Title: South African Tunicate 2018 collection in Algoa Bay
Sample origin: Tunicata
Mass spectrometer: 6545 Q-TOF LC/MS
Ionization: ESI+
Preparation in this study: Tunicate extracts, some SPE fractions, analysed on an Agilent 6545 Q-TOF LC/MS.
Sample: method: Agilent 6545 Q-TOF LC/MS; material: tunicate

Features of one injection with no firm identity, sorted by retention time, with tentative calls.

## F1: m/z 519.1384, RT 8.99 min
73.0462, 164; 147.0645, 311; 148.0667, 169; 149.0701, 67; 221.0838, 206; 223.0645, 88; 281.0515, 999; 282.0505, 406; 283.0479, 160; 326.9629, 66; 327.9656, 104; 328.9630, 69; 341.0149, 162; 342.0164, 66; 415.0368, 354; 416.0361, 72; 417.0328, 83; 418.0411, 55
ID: Likely siloxane background ion. (p = 0.95)

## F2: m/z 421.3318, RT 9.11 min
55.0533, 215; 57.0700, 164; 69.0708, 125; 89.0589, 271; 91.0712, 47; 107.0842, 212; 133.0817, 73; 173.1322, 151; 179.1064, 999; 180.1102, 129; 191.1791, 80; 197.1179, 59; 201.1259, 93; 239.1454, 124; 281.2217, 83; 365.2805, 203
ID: Tentative composition C26H45O4+. (p = 0.77).
Peak formulas, by exact mass: 55.0533 C4H7+; 57.0700 C4H9+; 69.0708 C5H9+; 173.1322 C13H17+; 179.1064 C11H15O2+; 191.1791 C14H23+; 197.1179 C11H17O3+

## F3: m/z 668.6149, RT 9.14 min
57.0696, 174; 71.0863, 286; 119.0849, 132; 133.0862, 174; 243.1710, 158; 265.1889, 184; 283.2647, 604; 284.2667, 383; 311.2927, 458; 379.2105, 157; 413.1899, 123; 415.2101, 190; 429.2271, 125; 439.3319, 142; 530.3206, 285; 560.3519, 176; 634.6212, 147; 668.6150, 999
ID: Fragments with one fitting formula: 133.0862 C6H13O3+, 119.0849 C9H11+, 71.0863 C5H11+, 57.0696 C4H9+. No confident formula. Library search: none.

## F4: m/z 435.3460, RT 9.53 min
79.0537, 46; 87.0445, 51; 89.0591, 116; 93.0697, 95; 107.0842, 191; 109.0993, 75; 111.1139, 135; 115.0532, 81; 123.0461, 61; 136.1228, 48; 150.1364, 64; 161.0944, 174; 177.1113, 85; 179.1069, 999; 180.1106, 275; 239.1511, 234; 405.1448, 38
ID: Tentative composition C27H47O4+. (p = 0.68).
Ranked candidates for C27H46O4 [M+H]+: 3-O-palmitoylloliolide, CCCCCCCCCCCCCCCC(=O)OC1CC(C)(C)C2=CC(=O)OC2(C)C1: 0.38; not listed: 0.62
Peak formulas, by exact mass: 79.0537 C6H7+; 87.0445 C4H7O2+; 93.0697 C7H9+; 115.0532 C9H7+; 179.1069 C11H15O2+

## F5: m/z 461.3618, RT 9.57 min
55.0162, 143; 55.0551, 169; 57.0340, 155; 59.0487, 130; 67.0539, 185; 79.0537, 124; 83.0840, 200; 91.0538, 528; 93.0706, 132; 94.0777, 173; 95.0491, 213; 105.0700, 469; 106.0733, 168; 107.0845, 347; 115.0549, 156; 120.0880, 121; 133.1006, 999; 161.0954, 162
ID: Tentative composition C29H49O4+. (p = 0.68).
Peak formulas, by exact mass: 55.0551 C4H7+; 57.0340 C3H5O+; 59.0487 C3H7O+; 67.0539 C5H7+; 79.0537 C6H7+; 91.0538 C7H7+; 93.0706 C7H9+; 95.0491 C6H7O+; 105.0700 C8H9+; 107.0845 C8H11+; 115.0549 C9H7+; 133.1006 C10H13+; 161.0954 C11H13O+

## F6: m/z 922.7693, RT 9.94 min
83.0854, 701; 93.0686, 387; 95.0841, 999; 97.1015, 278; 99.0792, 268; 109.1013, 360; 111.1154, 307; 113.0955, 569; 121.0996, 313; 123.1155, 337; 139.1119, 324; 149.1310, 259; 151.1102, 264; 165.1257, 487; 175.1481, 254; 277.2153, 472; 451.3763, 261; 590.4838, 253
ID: Tentative composition C55H104NO9+.

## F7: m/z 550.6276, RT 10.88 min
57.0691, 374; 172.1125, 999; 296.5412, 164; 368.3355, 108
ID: Tentative composition C38H80N+.

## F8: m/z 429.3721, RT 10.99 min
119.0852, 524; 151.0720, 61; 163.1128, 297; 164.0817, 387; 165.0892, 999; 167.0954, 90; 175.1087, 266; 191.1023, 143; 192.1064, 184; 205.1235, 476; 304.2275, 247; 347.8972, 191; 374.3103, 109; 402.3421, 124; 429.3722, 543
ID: Composition C29H49O2+; not identified further.

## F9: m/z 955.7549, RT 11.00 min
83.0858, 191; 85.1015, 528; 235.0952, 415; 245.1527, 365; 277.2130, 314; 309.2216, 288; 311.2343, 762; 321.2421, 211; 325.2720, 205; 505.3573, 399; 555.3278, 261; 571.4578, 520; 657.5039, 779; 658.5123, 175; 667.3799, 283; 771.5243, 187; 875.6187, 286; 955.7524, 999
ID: Tentative composition C57H104NaO9+.
Peak formulas, by exact mass: 83.0858 C6H11+; 85.1015 C6H13+; 245.1527 C16H21O2+; 277.2130 C16H30NaO2+; 309.2216 C22H29O+; 311.2343 C20H32NaO+; 321.2421 C20H33O3+; 571.4578 C33H63O7+; 657.5039 C39H70NaO6+; 658.5123 C39H71NaO6+•; 955.7524 precursor

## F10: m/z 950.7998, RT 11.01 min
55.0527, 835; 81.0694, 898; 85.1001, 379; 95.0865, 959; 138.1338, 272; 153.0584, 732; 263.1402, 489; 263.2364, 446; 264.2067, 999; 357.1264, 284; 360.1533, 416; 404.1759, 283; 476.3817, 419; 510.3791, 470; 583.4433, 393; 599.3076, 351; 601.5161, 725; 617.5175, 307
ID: Tentative composition C57H108NO9+.

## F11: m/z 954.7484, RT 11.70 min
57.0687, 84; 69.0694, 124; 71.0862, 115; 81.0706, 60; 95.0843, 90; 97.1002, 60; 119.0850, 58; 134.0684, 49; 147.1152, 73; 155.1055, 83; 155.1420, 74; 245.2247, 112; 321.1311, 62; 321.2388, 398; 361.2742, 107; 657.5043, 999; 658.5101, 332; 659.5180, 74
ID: Fragments with one fitting formula: 119.0850 C9H11+, 81.0706 C6H9+, 71.0862 C5H11+, 69.0694 C5H9+. No confident formula. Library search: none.

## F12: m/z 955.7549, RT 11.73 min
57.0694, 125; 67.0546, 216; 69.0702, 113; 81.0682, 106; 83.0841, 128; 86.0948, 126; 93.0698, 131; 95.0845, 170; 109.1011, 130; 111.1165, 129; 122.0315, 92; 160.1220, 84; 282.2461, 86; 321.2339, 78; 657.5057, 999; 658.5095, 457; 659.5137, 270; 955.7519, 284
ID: Fragments with one fitting formula: 111.1165 C8H15+, 109.1011 C8H13+, 93.0698 C7H9+, 69.0702 C5H9+, 67.0546 C5H7+, 57.0694 C4H9+. No confident formula. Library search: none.

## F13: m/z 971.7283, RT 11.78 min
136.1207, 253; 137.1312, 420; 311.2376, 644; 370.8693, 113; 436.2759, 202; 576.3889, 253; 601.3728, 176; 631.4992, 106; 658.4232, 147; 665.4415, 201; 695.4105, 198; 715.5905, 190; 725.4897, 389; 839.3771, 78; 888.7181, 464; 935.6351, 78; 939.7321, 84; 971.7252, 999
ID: Tentative composition C57H104KO9+. Another ion of the same compound would help confirm this.

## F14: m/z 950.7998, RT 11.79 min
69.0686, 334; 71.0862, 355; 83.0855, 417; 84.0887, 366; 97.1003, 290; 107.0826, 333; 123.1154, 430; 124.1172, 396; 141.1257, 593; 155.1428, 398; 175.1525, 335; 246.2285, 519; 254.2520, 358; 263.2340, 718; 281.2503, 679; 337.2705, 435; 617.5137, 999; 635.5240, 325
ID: Tentative composition C57H108NO9+.

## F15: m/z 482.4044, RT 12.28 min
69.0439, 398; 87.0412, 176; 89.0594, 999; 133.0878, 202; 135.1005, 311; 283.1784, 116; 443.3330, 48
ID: Composition C25H56NO7+; not identified further. A better scan would help confirm this. (p = 0.96).
Peak formulas, by exact mass: 135.1005 C6H15O3+

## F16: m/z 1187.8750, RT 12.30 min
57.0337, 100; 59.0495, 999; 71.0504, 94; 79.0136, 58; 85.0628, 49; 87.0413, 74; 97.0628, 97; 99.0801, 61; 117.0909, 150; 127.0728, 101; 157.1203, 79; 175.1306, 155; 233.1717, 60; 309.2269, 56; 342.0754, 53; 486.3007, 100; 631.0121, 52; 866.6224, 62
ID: Fragments with one fitting formula: 59.0495 C3H7O+, 57.0337 C3H5O+. No confident formula. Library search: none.

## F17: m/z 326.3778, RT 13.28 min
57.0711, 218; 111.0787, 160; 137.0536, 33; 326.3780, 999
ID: Tentative composition C22H48N+. A better scan would help confirm this.

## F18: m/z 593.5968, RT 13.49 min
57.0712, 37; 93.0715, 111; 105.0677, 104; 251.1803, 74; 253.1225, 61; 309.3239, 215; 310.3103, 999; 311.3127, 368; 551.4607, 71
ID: Tentative composition C38H77N2O2+. A better scan would help confirm this. (p = 0.72).
Ranked candidates for C38H76N2O2 [M+H]+: CCCCCCCCCCCCCCCCCC(=O)NCCNC(=O)CCCCCCCCCCCCCCCCC: 0.29; CC(C)CCCCCCCCCCCCCCC(=O)NCCNC(=O)CCCCCCCCCCCCCCC(C)C: 0.06; not listed: 0.65
Peak formulas, by exact mass: 310.3103 C20H40NO+

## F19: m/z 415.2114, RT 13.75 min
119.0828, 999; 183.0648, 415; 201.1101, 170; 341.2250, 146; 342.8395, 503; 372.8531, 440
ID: Tentative composition C24H31O6+. A better scan would help confirm this. Much of the strong signal is not assigned to this ion.

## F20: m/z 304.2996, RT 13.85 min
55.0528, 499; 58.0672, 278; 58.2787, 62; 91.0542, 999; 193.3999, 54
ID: Composition C21H38N+; not identified further. Class: Benzene and substituted derivatives. (p = 1.00).
Peak formulas, by exact mass: 91.0542 C7H7+

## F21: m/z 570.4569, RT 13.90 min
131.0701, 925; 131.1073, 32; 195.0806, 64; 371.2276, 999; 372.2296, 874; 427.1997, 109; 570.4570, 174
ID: C29H64NO9+; most likely C29H60O9 as [M+NH4]+. No structure assigned. A better scan would help confirm this. (p = 0.83).
Ranked candidates for C29H60O9 [M+NH4]+: CCCCCCCCCCCC(C)OCCOCCOCCOCCOCCOCCOCCOCCO: 0.21; CCCCCCCCCCCCCOCCOCCOCCOCCOCCOCCOCCOCCO: 0.11; CCCCCCCCCCC(CC)OCCOCCOCCOCCOCCOCCOCCOCCO (in silico): 0.03; CCCCCCC(CCCCCC)OCCOCCOCCOCCOCCOCCOCCOCCO (in silico): 0.03; not listed: 0.62
Peak formulas, by exact mass: 131.0701 C6H11O3+; 371.2276 C16H35O9+; 570.4570 precursor

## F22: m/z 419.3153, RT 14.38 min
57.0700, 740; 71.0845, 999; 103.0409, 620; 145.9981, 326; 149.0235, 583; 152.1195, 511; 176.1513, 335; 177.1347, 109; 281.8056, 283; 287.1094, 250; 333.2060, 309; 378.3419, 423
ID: C26H43O4+; most likely C26H42O4 as [M+H]+. No structure assigned. Class: Benzene and substituted derivatives. (p = 0.81).
Ranked candidates for C26H42O4 [M+H]+: Maxacalcitol, C=C1C(=CC=C2CCCC3(C)C2CCC3C(C)OCCC(C)(C)O)CC(O)CC1O: 0.11; Diisononyl phthalate, CC(C)CCCCCCOC(=O)c1ccccc1C(=O)OCCCCCCC(C)C: 0.07; bis(3,4,4-trimethylhexyl) benzene-1,2-dicarboxylate, CCC(C)(C)C(C)CCOC(=O)c1ccccc1C(=O)OCCC(C)C(C)(C)CC: 0.04; CC(C)CCCCCCCCOC(=O)c1ccccc1C(=O)OCCCCC(C)C: 0.03; not listed: 0.75
Peak formulas, by exact mass: 57.0700 C4H9+; 71.0845 C5H11+; 149.0235 C8H5O3+; 333.2060 C20H29O4+ loss of C6H14

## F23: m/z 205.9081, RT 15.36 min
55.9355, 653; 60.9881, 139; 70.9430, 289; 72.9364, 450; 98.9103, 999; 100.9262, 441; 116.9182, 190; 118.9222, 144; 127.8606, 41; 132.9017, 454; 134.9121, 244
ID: Likely inorganic or metal-containing ion. (p = 0.65)
